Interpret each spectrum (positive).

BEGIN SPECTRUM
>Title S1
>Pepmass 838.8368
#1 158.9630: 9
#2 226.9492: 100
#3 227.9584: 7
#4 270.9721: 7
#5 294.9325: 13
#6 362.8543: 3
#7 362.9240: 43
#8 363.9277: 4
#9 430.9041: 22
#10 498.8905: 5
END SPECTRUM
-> Likely salt cluster ion: C12H8O20F6Na11+. (p = 0.89). tR 11.7 min.

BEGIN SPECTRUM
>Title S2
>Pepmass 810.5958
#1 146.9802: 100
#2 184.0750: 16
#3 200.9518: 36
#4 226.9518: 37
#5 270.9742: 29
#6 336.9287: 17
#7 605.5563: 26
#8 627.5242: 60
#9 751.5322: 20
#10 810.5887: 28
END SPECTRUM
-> Tentative composition C46H85NO8P+. This scan alone may not settle the call. tR 10.8 min.

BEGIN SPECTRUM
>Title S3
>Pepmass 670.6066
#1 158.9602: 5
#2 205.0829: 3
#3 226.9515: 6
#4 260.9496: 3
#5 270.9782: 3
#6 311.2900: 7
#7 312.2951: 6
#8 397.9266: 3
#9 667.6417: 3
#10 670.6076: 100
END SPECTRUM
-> Likely inorganic or metal-containing ion. This scan alone may not settle the call. (p = 0.78). tR 11.5 min.

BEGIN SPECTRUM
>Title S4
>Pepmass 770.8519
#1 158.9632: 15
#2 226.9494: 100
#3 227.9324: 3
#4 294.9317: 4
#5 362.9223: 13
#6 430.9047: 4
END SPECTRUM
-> Likely salt cluster ion: C11H7O18F6Na10+. This scan alone may not settle the call. (p = 0.88). tR 11.8 min.

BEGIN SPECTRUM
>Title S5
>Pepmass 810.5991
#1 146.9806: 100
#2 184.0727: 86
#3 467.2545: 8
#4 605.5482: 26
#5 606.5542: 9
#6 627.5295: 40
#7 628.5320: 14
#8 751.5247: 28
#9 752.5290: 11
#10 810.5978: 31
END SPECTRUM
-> Composition C46H85NO8P+; not identified further. Class: Glycerophospholipids. This scan alone may not settle the call. (p = 0.97). tR 12.2 min.

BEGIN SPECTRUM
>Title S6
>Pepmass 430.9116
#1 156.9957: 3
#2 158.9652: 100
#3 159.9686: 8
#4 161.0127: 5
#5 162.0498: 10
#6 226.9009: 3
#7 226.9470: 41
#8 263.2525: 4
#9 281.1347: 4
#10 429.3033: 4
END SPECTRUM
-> Likely salt cluster ion: C6O6F9Na4+. (p = 0.95). tR 11.0 min.

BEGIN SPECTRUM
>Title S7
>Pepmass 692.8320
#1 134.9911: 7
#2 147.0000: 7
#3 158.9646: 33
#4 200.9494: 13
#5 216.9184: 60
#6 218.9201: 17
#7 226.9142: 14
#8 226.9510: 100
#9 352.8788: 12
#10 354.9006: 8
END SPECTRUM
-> Likely inorganic or metal-containing ion. (p = 0.80). tR 10.9 min.

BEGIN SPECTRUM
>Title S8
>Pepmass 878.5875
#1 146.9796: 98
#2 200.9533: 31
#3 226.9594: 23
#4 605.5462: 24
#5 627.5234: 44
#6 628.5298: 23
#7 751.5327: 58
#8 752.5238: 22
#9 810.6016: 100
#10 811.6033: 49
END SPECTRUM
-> Tentative composition C47H86NNaO10P+. Another ion of the same compound would help confirm this. (p = 0.84). tR 12.2 min.

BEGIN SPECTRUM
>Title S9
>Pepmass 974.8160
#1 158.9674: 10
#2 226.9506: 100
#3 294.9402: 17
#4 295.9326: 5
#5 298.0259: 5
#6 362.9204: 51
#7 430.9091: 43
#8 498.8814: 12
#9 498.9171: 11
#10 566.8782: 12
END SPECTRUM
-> Tentative composition C63H108NO6+. This scan alone may not settle the call. Some main peaks are unassigned, so the spectrum may be mixed. tR 11.3 min.

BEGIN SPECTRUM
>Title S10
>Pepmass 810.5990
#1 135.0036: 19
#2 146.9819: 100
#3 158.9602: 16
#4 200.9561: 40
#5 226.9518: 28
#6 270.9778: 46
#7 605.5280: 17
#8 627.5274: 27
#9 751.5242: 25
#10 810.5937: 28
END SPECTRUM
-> Tentative composition C46H85NO8P+. Some main peaks are unassigned, so the spectrum may be mixed. tR 11.4 min.

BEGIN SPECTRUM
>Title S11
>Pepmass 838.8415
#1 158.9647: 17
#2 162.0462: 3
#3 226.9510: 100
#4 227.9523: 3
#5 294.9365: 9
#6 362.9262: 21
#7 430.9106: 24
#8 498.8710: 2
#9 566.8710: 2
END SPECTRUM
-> Likely salt cluster ion: C12H8O20F6Na11+. (p = 0.89). tR 11.2 min.

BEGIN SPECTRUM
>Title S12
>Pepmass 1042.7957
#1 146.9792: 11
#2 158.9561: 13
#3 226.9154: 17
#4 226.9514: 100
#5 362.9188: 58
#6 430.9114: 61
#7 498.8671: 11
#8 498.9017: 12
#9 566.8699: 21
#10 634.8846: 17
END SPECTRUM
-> Tentative composition C64H109NNaO8+. Another ion of the same compound would help confirm this. Some main peaks are unassigned, so the spectrum may be mixed. tR 10.8 min.

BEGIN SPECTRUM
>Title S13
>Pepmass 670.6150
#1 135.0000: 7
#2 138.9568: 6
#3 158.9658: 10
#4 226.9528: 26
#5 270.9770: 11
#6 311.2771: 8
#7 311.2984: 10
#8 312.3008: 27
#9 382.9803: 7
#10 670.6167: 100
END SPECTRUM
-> Likely inorganic or metal-containing ion. This scan alone may not settle the call. (p = 0.55). tR 11.5 min.

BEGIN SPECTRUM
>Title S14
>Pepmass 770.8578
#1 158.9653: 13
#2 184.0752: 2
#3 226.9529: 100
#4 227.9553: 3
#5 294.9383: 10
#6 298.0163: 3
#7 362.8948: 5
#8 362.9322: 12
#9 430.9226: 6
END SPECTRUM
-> Likely salt cluster ion: C11H7O18F6Na10+. (p = 0.90). tR 11.2 min.

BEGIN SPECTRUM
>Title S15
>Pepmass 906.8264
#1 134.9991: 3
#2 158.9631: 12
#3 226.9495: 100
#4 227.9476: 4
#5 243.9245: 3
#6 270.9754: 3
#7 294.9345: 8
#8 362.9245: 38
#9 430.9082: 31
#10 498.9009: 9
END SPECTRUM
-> Likely salt cluster ion: C13H13O26Na14+. (p = 0.90). tR 11.1 min.

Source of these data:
Source given for the study: animalia
MS platform: maXis
Preparation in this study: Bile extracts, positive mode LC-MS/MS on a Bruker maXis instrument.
Material: bile
Method: positive mode LC-MS/MS, maXis
Study: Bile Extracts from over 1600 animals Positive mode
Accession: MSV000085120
